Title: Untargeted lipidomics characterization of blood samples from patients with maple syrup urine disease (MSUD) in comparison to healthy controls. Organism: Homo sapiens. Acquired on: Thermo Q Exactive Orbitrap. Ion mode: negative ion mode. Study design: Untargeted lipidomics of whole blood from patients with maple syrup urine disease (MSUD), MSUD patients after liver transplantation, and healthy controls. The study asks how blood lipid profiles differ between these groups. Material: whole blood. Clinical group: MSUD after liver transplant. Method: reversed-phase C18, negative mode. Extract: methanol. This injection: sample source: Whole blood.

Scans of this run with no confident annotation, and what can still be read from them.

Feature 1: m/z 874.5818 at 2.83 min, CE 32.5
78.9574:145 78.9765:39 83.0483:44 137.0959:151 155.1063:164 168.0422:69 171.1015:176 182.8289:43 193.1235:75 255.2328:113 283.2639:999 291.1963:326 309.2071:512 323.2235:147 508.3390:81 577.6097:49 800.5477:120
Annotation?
C46H85NO12P-; most likely C44H82NO10P as [M+CH3COO]-. No structure assigned. Estimated probability 0.89.
Fragment ions: m/z 508.3390 C25H51NO7P-; m/z 309.2071 C18H29O4-; m/z 291.1963 C18H27O3-; m/z 283.2639 C18H35O2-; m/z 255.2328 C16H31O2-; m/z 193.1235 C12H17O2-; m/z 171.1015 C9H15O3-; m/z 168.0422 C4H11NO4P-

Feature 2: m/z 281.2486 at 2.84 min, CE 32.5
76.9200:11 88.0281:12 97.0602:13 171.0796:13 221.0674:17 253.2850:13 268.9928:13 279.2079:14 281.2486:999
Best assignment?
Ion formula probably C18H33O2-.

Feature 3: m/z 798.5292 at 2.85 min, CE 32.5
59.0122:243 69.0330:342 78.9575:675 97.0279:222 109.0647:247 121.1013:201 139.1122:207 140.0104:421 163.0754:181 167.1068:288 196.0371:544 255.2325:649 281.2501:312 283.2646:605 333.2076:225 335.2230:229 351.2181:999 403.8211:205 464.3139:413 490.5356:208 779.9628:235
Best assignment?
Ion formula probably C43H77NO10P-. Estimated probability 0.80.
Fragment ions: m/z 490.5356 C34H68N-; m/z 464.3139 C23H47NO6P-; m/z 351.2181 C20H31O5-; m/z 335.2230 C20H31O4-; m/z 333.2076 C20H29O4-; m/z 283.2646 C18H35O2-; m/z 255.2325 C16H31O2-; m/z 196.0371 C5H11NO5P-; m/z 167.1068 C10H15O2-; m/z 163.0754 C10H11O2-; m/z 140.0104 C6H4O4-•; m/z 139.1122 C9H15O-; m/z 121.1013 C9H13-

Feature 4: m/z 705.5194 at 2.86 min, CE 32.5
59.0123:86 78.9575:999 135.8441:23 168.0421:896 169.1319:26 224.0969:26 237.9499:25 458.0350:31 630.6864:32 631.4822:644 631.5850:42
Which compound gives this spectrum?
The ion is C37H74N2O8P-. Class: Sphingolipids. Estimated probability 1.00.
Fragment ions: m/z 631.4822 C34H68N2O6P- (C3H6O2 lost); m/z 168.0421 C4H11NO4P-

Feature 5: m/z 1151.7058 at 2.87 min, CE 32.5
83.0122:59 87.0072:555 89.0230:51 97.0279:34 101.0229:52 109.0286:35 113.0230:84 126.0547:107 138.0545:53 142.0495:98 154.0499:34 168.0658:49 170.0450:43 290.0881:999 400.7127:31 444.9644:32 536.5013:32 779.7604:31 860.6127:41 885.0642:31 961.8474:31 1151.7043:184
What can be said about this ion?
C57H103N2O21-; most likely C57H104N2O21 as [M-H]-. No structure assigned. Estimated probability 0.94.
Ranked candidates for C57H104N2O21 [M-H]-: 0.30 GM3 d18:1/16:0, CCCCCCCCCCCCCC=CC(O)C(COC1OC(CO)C(OC2OC(CO)C(O)C(OC3(C(=O)O)CC(O)C(NC(C)=O)C(C(O)C(O)CO)O3)C2O)C(O)C1O)NC(=O)CCCCCCCCCCCCCCC; 0.10 GM3 d20:1/14:0, CCCCCCCCCCCCCCCC=CC(O)C(COC1OC(CO)C(OC2OC(CO)C(O)C(OC3(C(=O)O)CC(O)C(NC(C)=O)C(C(O)C(O)CO)O3)C2O)C(O)C1O)NC(=O)CCCCCCCCCCCCC; 0.03 CCCCCCCCCCCCCCC=CC(O)C(COC1OC(CO)C(OC2OC(CO)C(O)C(OC3(C(=O)O)CC(O)C(NC(C)=O)C(C(O)C(O)CO)O3)C2O)C(O)C1O)NC(=O)CCCCCCCCCCCCCC; 0.03 CCCCCCCCCC=CC(O)C(COC1OC(CO)C(OC2OC(CO)C(O)C(OC3(C(=O)O)CC(O)C(NC(C)=O)C(C(O)C(O)CO)O3)C2O)C(O)C1O)NC(=O)CCCCCCCCCCCCCCCCCCC; 0.54 not listed
Fragment ions: m/z 1151.7043 C57H103N2O21- precursor; m/z 290.0881 C11H16NO8-; m/z 170.0450 C7H8NO4-; m/z 168.0658 C8H10NO3-

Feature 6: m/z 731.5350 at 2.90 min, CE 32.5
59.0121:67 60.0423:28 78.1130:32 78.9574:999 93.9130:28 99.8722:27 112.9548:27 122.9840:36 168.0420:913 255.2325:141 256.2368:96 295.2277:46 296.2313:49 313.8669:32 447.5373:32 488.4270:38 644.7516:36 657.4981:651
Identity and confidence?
The ion is C39H76N2O8P-. Estimated probability 0.99.
Fragment ions: m/z 657.4981 C36H70N2O6P- (C3H6O2 lost); m/z 295.2277 C18H31O3-; m/z 255.2325 C16H31O2-; m/z 168.0420 C4H11NO4P-

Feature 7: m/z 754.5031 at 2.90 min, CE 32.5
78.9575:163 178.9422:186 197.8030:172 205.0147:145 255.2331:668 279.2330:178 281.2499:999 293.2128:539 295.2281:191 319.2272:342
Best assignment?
Ion formula probably C41H73NO9P-. Estimated probability 0.86.
Fragment ions: m/z 319.2272 C20H31O3-; m/z 295.2281 C18H31O3-; m/z 293.2128 C18H29O3-; m/z 279.2330 C18H31O2-; m/z 255.2331 C16H31O2-

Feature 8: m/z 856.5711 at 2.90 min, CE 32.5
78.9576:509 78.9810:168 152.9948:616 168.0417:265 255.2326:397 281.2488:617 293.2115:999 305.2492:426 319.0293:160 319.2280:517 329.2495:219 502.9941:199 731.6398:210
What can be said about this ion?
Ion formula probably C44H84NNaO11P-. Another ion of the same compound would help confirm this. Estimated probability 0.76.
Fragment ions: m/z 319.2280 C20H31O3-; m/z 293.2115 C18H29O3-; m/z 281.2488 C18H33O2-; m/z 255.2326 C16H31O2-; m/z 168.0417 C8H8O4-•
